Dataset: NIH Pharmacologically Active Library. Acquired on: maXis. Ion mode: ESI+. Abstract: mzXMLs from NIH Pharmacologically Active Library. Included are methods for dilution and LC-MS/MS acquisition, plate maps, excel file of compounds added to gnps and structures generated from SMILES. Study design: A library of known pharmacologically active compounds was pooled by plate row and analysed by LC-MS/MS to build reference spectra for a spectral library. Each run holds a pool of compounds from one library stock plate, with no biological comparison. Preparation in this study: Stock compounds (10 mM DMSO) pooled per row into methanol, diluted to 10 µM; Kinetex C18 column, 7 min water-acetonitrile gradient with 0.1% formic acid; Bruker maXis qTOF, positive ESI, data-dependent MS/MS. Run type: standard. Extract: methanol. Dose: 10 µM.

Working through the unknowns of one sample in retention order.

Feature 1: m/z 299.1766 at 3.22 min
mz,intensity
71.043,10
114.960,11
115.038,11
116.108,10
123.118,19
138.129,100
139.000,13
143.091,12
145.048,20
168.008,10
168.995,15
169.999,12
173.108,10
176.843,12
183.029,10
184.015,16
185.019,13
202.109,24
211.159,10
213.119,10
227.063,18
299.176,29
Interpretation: Composition C18H23N2O2+; not identified further. A better scan would help confirm this.

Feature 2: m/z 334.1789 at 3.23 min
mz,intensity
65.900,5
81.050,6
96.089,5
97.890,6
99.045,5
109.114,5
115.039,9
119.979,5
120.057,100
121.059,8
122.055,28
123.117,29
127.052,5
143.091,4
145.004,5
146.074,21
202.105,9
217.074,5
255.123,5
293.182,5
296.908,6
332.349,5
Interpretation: Tentatively Adiphenine, CCN(CC)CCOC(=O)C(c1ccccc1)c1ccccc1 (C20H25NO2, [M+Na]+). This ion alone may not settle the call.
Peak assignments: 123.117 C9H15+ | 99.045 C5H7O2+

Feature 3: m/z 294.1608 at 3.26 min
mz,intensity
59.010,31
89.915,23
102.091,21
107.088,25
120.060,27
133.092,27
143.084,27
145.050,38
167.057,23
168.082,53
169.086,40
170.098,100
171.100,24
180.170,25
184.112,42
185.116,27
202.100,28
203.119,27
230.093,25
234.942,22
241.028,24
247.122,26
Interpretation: Tentatively ondansetron, Cc1nccn1CC1CCc2c(c3ccccc3n2C)C1=O (C18H19N3O, [M+H]+). Class: Indoles and derivatives.
Chance of each structure for C18H19N3O [M+H]+: ondansetron, Cc1nccn1CC1CCc2c(c3ccccc3n2C)C1=O: 58% | not listed: 42%
Peak assignments: 247.122 C17H15N2+ (CH5NO lost) | 203.119 C12H15N2O+ (C6H5N lost) | 184.112 C13H14N+ | 170.098 C12H12N+ | 168.082 C12H10N+ | 143.084 C11H11+ | 102.091 C5H12NO+

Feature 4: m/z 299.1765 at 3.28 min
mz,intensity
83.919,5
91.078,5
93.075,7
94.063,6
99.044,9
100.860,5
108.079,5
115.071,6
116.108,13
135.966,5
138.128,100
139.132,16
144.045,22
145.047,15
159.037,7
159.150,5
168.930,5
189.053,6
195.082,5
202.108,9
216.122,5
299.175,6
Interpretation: Ion formula probably C18H23N2O2+. Class: Indoles and derivatives.
Peak assignments: 299.175 C18H23N2O2+ precursor | 195.082 C14H11O+ | 144.045 C9H6NO+ | 138.128 C9H16N+ | 116.108 C6H14NO+ | 108.079 C7H10N+ | 99.044 C5H7O2+ | 94.063 C6H8N+

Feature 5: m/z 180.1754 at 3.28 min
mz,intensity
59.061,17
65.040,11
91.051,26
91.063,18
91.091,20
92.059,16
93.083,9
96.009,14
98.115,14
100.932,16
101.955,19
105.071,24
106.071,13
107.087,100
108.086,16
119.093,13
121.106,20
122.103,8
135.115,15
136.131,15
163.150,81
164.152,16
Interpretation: Composition C12H22N+; not identified further. Some main peaks are unassigned, so the spectrum may be mixed.

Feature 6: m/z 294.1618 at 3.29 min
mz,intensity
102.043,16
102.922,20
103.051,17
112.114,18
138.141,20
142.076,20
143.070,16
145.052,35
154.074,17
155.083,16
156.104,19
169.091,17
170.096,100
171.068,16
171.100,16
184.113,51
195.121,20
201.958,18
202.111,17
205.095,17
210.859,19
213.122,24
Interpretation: Tentatively ondansetron, Cc1nccn1CC1CCc2c(c3ccccc3n2C)C1=O (C18H19N3O, [M+H]+). Some main peaks are unassigned, so the spectrum may be mixed.

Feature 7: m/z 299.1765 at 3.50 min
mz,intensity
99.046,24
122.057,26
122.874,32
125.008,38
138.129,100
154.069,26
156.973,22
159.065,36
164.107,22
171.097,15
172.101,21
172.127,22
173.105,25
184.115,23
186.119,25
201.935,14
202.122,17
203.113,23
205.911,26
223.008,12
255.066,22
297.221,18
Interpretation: Composition C18H23N2O2+; not identified further. A better scan would help confirm this. Some main peaks are unassigned, so the spectrum may be mixed.

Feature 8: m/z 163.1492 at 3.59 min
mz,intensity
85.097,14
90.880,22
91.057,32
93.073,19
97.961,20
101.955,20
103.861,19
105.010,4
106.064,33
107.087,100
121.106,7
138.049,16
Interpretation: Ion formula probably C12H19+. A better scan would help confirm this. Some main peaks are unassigned, so the spectrum may be mixed.

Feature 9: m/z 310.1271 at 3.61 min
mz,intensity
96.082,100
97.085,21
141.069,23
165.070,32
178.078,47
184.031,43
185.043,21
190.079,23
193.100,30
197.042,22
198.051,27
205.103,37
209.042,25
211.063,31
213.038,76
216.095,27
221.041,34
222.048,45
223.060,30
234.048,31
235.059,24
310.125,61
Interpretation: Tentatively Ketotifen, CN1CCC(=C2c3ccccc3CC(=O)c3sccc32)CC1 (C19H19NOS, [M+H]+). A better scan would help confirm this.
Chance of each structure for C19H19NOS [M+H]+: Ketotifen, CN1CCC(=C2c3ccccc3CC(=O)c3sccc32)CC1: 56% | CN1CCC(c2c3ccccc3cc(=O)c3sccc23)CC1: 7% | not listed: 37%
Peak assignments: 310.125 C19H20NOS+ precursor | 235.059 C16H11S+ (C3H9NO lost) | 221.041 C15H9S+ (C4H11NO lost) | 213.038 C13H9OS+ (C6H11N lost) | 209.042 C14H9S+ | 205.103 C13H17S+ | 197.042 C13H9S+ | 193.100 C15H13+ | 185.043 C12H9S+ | 165.070 C13H9+ | 141.069 C11H9+ | 96.082 C6H10N+

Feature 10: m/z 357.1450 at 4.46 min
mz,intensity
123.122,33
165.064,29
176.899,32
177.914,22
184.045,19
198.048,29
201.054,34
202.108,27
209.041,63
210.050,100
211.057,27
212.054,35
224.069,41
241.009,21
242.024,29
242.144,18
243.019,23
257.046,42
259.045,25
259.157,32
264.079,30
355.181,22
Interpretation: Tentatively Methiothepin, CSc1ccc2c(c1)C(N1CCN(C)CC1)Cc1ccccc1S2 (C20H24N2S2, [M+H]+). Class: Benzothiazepines.
Chance of each structure for C20H24N2S2 [M+H]+: Methiothepin, CSc1ccc2c(c1)C(N1CCN(C)CC1)Cc1ccccc1S2: 58% | CSc1cccc2c1Sc1ccccc1CC2N1CCN(C)CC1: 5% | CSc1ccc2c(c1)C(N1CCN(C)CC1)C=C1CC=CC=C1S2: 3% | not listed: 34%
Peak assignments: 257.046 C15H13S2+ | 211.057 C14H11S+ | 209.041 C14H9S+

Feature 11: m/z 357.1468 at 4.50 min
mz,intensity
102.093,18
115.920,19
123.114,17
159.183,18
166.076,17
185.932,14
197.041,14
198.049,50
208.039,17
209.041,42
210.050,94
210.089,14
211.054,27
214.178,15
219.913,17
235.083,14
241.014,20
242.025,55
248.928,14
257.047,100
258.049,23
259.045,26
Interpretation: Tentatively Methiothepin, CSc1ccc2c(c1)C(N1CCN(C)CC1)Cc1ccccc1S2 (C20H24N2S2, [M+H]+). Class: Benzothiazepines.
Chance of each structure for C20H24N2S2 [M+H]+: Methiothepin, CSc1ccc2c(c1)C(N1CCN(C)CC1)Cc1ccccc1S2: 58% | CSc1cccc2c1Sc1ccccc1CC2N1CCN(C)CC1: 4% | CSc1ccc2c(c1)Sc1ccccc1CC2N1CCN(C)CC1: 4% | not listed: 34%
Peak assignments: 257.047 C15H13S2+ | 241.014 C14H9S2+ | 209.041 C14H9S+ | 197.041 C13H9S+

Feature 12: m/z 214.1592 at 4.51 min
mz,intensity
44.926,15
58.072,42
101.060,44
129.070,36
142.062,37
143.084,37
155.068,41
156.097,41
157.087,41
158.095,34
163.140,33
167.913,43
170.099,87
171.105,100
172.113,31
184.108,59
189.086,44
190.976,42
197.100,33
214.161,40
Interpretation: Ion formula probably C15H20N+. A better scan would help confirm this. Some main peaks are unassigned, so the spectrum may be mixed.

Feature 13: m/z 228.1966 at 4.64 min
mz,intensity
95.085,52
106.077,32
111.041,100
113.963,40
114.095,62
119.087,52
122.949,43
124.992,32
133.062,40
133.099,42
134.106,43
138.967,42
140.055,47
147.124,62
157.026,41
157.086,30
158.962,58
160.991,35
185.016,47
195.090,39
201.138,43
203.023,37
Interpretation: Ion formula probably C13H26NO2+. Some main peaks are unassigned, so the spectrum may be mixed.

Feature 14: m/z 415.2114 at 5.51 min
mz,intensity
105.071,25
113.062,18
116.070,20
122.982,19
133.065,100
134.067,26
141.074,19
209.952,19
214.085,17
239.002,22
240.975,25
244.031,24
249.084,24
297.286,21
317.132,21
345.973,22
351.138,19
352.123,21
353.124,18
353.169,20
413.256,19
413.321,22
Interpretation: Ion formula probably C22H32NaO6+. A better scan would help confirm this. Some main peaks are unassigned, so the spectrum may be mixed.

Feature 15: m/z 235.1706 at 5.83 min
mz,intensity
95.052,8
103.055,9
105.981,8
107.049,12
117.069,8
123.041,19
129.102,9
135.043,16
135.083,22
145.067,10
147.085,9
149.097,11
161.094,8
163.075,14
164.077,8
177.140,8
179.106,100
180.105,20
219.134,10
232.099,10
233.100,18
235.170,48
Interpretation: C15H23O2+; most likely C15H22O2 as [M+H]+. No structure assigned.
Peak assignments: 235.170 C15H23O2+ precursor | 179.106 C11H15O2+ (C4H8 lost) | 163.075 C10H11O2+ (C5H12 lost) | 161.094 C11H13O+ (C4H10O lost) | 149.097 C10H13O+ (C5H10O lost) | 135.043 C8H7O2+ | 117.069 C9H9+ | 107.049 C7H7O+ | 103.055 C8H7+

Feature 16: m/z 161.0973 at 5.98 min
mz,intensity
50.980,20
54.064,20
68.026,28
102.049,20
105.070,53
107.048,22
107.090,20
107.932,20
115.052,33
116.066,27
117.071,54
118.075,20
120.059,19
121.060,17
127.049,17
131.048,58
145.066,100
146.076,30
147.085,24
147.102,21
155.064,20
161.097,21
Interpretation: Ion formula probably C11H13O+. Some main peaks are unassigned, so the spectrum may be mixed.

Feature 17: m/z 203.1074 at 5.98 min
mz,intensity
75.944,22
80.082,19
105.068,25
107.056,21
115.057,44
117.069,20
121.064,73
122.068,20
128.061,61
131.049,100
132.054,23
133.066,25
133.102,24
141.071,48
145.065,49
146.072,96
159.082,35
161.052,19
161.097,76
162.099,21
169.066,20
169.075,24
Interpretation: Ion formula probably C13H15O2+.
Peak assignments: 169.066 C12H9O+ (CH6O lost) | 161.097 C11H13O+ (C2H2O lost) | 145.065 C10H9O+ (C3H6O lost) | 141.071 C11H9+ (C2H6O2 lost) | 133.102 C10H13+ (C3H2O2 lost) | 131.049 C9H7O+ (C4H8O lost) | 121.064 C8H9O+ (C5H6O lost) | 117.069 C9H9+ (C4H6O2 lost)

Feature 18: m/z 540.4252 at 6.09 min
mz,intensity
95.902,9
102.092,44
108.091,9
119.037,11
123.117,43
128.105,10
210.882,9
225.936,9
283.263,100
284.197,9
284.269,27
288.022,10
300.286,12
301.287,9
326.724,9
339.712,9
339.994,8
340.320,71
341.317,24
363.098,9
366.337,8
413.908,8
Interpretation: Ion formula probably C31H58NO6+. A better scan would help confirm this.
Peak assignments: 366.337 C23H44NO2+ | 340.320 C21H42NO2+ | 301.287 C22H37+ | 300.286 C18H38NO2+ | 283.263 C18H35O2+ | 128.105 C7H14NO+ | 123.117 C9H15+ | 102.092 C5H12NO+

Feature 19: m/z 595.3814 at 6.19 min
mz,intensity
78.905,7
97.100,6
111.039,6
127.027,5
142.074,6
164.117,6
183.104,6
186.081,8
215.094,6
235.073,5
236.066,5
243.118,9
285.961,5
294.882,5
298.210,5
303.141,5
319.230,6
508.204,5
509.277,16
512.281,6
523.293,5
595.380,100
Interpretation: Ion formula probably C33H55O9+. A better scan would help confirm this.

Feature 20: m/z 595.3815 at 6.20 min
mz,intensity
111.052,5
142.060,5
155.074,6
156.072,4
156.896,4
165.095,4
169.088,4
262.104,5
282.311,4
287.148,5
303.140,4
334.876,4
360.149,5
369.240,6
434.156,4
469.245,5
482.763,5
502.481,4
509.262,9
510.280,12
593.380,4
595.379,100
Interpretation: Ion formula probably C33H55O9+. A better scan would help confirm this.

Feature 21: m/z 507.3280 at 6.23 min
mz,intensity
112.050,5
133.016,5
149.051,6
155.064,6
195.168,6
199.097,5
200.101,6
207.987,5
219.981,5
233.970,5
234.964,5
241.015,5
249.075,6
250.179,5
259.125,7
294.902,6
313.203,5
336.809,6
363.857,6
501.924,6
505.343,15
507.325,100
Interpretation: Ion formula probably C29H47O7+. A better scan would help confirm this.

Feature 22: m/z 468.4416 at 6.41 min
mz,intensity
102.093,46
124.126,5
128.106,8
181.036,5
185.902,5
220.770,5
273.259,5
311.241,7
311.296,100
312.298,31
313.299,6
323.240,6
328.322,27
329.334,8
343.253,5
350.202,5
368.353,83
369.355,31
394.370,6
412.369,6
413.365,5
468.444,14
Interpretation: Tentatively CCCCCCCCCCCCCCCCCC(=O)OCCN1C(C)(C)CC(O)CC1(C)C or a related isomer (C29H57NO3, [M+H]+). Class: Fatty Acyls.
Chance of each structure for C29H57NO3 [M+H]+: CCCCCCCCCCCCCCCCCC(=O)OCCN1C(C)(C)CC(O)CC1(C)C: 59% | not listed: 41%
Peak assignments: 468.444 C29H58NO3+ precursor | 394.370 C25H48NO2+ (C4H10O lost) | 368.353 C23H46NO2+ | 328.322 C20H42NO2+ | 311.296 C20H39O2+ | 128.106 C7H14NO+
